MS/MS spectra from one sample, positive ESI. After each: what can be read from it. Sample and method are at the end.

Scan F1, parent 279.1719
m/z 84.0789 rel_int 8
m/z 86.0941 rel_int 10
m/z 93.0680 rel_int 10
m/z 114.9437 rel_int 8
m/z 114.9725 rel_int 6
m/z 120.0807 rel_int 100 annotation C8H10N+ (loss of C7H13NO3)
m/z 121.0848 rel_int 6
m/z 132.1108 rel_int 9
m/z 134.9662 rel_int 6
m/z 149.0556 rel_int 6
m/z 154.0489 rel_int 7 annotation C7H8NO3+ (loss of C8H15N)
m/z 172.9633 rel_int 9
m/z 173.0092 rel_int 6
m/z 177.0369 rel_int 8
m/z 179.0398 rel_int 5
m/z 189.0105 rel_int 7
m/z 227.0057 rel_int 7
m/z 230.0347 rel_int 7
m/z 260.0732 rel_int 8
m/z 269.1176 rel_int 6
m/z 277.1255 rel_int 6
m/z 279.1711 rel_int 41 annotation precursor
What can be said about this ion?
Likely formula C15H22N2O3 ([M+H]+, ion C15H23N2O3+). Class: Carboxylic acids and derivatives. A better scan would help confirm this. Confidence 0.89. RT = 2.5 min

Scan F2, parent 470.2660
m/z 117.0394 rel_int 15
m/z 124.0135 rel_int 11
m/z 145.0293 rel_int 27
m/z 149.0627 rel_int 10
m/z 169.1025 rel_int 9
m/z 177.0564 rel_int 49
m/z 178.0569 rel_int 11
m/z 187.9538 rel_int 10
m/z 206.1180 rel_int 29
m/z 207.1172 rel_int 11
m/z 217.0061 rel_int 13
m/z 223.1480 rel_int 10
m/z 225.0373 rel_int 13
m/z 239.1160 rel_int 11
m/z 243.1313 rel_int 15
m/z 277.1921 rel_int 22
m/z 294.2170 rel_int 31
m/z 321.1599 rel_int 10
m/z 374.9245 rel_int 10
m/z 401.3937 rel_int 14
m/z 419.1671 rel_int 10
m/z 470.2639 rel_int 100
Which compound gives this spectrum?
Ion formula probably C26H36N3O5+. RT = 2.8 min

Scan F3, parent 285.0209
m/z 92.0488 rel_int 11 annotation C6H6N+ (loss of C4H4ClN3O2S)
m/z 94.0624 rel_int 2
m/z 107.0505 rel_int 3
m/z 108.0417 rel_int 11
m/z 109.0483 rel_int 5
m/z 121.0454 rel_int 2
m/z 139.1107 rel_int 2
m/z 142.0668 rel_int 2
m/z 150.0583 rel_int 3
m/z 155.9606 rel_int 2
m/z 156.0110 rel_int 100 annotation C6H6NO2S+ (loss of C4H4ClN3)
m/z 157.0119 rel_int 7
m/z 158.0082 rel_int 6
m/z 211.1344 rel_int 2
m/z 229.0261 rel_int 3
m/z 250.9597 rel_int 2
m/z 261.9994 rel_int 2
m/z 262.3205 rel_int 2
m/z 265.2533 rel_int 3
m/z 269.1806 rel_int 2
m/z 285.0212 rel_int 41 annotation precursor
Annotation?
[M+H]+ of C10H9ClN4O2S; best candidate, uncertain: Sulfachloropyridazine, Nc1ccc(S(=O)(=O)Nc2ccc(Cl)nn2)cc1. Class: Benzene and substituted derivatives. A better scan would help confirm this. Confidence 0.54. RT = 2.6 min.
Structure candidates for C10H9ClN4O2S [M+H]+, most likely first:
  Sulfachloropyridazine, Nc1ccc(S(=O)(=O)Nc2ccc(Cl)nn2)cc1 0.54
  Sulfaclozine, Nc1ccc(S(=O)(=O)Nc2cncc(Cl)n2)cc1 0.33
  sulfachlorpyrazine, Nc1ccc(S(=O)(=O)Nc2cnc(Cl)cn2)cc1 0.03
  none of these 0.10

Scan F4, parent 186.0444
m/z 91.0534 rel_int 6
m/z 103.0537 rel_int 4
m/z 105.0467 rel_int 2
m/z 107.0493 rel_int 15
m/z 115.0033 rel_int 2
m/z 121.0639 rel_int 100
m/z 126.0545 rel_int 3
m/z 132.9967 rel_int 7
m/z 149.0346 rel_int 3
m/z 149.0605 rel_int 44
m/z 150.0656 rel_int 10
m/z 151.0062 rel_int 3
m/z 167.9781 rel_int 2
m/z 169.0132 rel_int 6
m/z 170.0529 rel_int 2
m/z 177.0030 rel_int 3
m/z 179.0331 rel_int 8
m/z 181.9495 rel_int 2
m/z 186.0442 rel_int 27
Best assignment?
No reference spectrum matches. No confident formula. Fragments with one fitting formula: 107.0493 C7H7O+. RT = 2.4 min

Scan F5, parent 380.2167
m/z 86.0951 rel_int 13
m/z 142.1259 rel_int 10
m/z 143.1213 rel_int 22
m/z 157.0014 rel_int 10
m/z 187.1430 rel_int 100 annotation C9H19N2O2+ (loss of C10H11NO3)
m/z 188.1529 rel_int 14
m/z 196.1266 rel_int 11
m/z 215.1383 rel_int 62 annotation C10H19N2O3+ (loss of C9H11NO2)
m/z 216.1351 rel_int 11
m/z 253.1014 rel_int 9
m/z 253.9992 rel_int 10
m/z 264.1917 rel_int 11 annotation C11H26N3O4+ (loss of C8H4O)
m/z 272.0555 rel_int 13
m/z 287.0948 rel_int 10
m/z 289.0859 rel_int 9
m/z 331.2169 rel_int 11
m/z 332.1849 rel_int 11
m/z 332.2239 rel_int 12
m/z 349.9655 rel_int 9
m/z 353.2219 rel_int 10
m/z 360.1986 rel_int 11
m/z 369.3696 rel_int 9
Identity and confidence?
Likely formula C19H29N3O5 ([M+H]+, ion C19H30N3O5+). A better scan would help confirm this. Confidence 0.77. RT = 2.6 min.
Structure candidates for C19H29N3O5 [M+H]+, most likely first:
  Thr-Ile-Phe, CCC(C)C(NC(=O)C(N)C(C)O)C(=O)NC(Cc1ccccc1)C(=O)O 0.14
  Thr-Leu-Phe, CC(C)CC(NC(=O)C(N)C(C)O)C(=O)NC(Cc1ccccc1)C(=O)O 0.06
  Ile-Thr-Phe, CCC(C)C(N)C(=O)NC(C(=O)NC(Cc1ccccc1)C(=O)O)C(C)O 0.03
  none of these 0.77

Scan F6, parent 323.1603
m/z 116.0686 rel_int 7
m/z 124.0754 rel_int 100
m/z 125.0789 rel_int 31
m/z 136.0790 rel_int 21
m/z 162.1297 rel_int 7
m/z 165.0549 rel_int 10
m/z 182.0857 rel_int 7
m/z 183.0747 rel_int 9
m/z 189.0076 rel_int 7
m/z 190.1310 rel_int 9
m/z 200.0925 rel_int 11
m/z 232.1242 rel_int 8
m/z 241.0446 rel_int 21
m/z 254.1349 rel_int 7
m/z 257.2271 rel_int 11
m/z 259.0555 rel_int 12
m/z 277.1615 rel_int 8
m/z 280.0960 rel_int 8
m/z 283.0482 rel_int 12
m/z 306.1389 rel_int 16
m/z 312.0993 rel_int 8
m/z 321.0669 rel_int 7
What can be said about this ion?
Ion formula probably C16H23N2O5+. RT = 2.4 min

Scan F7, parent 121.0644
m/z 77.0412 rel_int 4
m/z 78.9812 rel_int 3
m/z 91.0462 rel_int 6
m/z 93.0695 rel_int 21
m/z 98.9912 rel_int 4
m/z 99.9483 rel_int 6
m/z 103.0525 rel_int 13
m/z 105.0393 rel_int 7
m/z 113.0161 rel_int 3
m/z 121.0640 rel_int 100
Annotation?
Ion formula C8H9O+; adduct and structure open. A better scan would help confirm this. RT = 2.4 min

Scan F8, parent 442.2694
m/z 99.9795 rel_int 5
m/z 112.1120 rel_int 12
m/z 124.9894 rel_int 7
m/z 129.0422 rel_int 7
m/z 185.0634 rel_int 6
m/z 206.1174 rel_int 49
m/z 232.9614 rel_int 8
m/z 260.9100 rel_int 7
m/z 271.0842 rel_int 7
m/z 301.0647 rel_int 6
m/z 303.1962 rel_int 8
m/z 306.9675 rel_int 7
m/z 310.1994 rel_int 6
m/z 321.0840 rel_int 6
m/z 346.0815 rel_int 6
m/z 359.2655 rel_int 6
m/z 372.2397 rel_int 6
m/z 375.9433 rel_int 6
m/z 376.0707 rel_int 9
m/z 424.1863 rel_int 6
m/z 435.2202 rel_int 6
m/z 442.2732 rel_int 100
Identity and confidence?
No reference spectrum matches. No confident formula. Fragments with one fitting formula: 112.1120 C7H14N+. RT = 2.6 min

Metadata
Organism: Homo sapiens
Instrument: impact
This injection: time: day 12; extract: ethanol-water (9:1); clinical group: healthy; method: C18 reverse phase, ESI positive, Maxis Impact HD; material: feces
Study: Malawi Legume Study
